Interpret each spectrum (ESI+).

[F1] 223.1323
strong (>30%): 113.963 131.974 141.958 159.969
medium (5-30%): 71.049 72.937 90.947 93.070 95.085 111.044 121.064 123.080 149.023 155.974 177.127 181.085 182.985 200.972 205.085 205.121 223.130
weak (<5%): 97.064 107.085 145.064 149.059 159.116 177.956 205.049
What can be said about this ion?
Tentative composition C13H19O3+. Some main peaks are unassigned, so the spectrum may be mixed. tR 115 s.

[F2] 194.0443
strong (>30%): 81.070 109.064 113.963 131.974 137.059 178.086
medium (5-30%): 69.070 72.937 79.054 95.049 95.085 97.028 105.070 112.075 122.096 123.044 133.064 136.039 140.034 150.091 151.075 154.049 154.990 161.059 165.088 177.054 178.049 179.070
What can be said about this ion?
Tentative composition C9H8NO4+. The call may need more than this one scan. Some main peaks are unassigned, so the spectrum may be mixed. tR 120 s.

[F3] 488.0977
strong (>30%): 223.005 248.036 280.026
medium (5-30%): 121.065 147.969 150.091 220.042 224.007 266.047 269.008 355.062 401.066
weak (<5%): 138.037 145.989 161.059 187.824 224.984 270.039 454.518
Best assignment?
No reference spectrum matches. No formula scored well. Fragments with one fitting formula: 150.091 C9H12NO+, 121.065 C8H9O+. tR 131 s.

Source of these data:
Species: Alternaria
Acquired on: Q Exactive
Study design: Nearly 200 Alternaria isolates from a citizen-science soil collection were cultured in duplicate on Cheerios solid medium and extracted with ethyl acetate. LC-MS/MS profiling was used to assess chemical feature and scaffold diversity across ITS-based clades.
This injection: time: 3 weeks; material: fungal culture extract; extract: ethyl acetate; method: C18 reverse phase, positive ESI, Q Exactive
Dataset: Chemical and Genetic Fungal Diversity
Keywords: LCMS, ALTERNARIA
